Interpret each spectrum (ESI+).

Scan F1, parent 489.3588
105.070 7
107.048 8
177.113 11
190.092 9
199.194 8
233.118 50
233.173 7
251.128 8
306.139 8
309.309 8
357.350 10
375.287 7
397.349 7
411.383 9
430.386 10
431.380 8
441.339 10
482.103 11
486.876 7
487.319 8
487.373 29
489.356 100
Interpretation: Best ion formula, uncertain: C30H49O5+. A better scan would help confirm this. Observed at 8.2 min.

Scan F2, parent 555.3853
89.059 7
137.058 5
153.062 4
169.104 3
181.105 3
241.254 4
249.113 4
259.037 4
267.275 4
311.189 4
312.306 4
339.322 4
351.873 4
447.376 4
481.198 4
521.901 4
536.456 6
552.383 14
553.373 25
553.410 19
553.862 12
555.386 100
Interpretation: Small ions: 89.059 C4H9O2+. Commonly read as 89.059 (polyethylene glycol unit), though other structures fit. Observed at 8.3 min.

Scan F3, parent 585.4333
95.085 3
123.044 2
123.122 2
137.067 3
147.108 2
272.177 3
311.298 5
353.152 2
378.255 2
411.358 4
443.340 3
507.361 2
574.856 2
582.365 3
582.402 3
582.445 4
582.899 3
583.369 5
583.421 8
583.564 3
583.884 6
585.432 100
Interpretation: Small ions: 123.044 C7H7O2+, 95.085 C7H11+. Observed at 8.4 min.

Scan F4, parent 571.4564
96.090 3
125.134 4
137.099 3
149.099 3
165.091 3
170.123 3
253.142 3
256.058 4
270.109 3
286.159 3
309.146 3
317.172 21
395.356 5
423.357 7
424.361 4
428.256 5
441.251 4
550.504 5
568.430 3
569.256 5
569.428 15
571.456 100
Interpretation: Not annotated. Observed at 8.5 min.

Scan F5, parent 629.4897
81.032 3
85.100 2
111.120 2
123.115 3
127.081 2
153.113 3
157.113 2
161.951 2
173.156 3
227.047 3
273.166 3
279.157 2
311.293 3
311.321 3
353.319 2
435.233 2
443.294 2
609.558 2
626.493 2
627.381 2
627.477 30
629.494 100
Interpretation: Small ions: 153.113 C7H13N4+. Observed at 8.7 min.

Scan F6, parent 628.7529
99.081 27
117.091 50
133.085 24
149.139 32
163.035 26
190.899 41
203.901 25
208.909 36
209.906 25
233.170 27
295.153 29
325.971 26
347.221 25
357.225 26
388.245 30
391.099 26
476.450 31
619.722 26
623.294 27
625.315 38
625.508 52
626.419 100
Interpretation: Small ions: 149.139 C5H17N4O+, 117.091 C6H13O2+, 99.081 C6H11O+. Observed at 9.1 min.

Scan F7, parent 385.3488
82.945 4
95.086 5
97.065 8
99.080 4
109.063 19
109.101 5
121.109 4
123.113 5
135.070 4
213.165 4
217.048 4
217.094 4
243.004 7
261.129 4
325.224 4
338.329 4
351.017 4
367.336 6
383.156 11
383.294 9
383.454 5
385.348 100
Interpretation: Small ions: 109.101 C8H13+, 99.080 C6H11O+, 97.065 C6H9O+, 95.086 C7H11+. Observed at 9.2 min.

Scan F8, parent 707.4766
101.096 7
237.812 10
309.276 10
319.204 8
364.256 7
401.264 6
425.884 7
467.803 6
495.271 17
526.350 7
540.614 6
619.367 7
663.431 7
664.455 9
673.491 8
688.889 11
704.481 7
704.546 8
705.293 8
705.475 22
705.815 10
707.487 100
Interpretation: Losses from the precursor: H2S to 673.491. Small ions: 101.096 C6H13O+. Observed at 10.1 min.
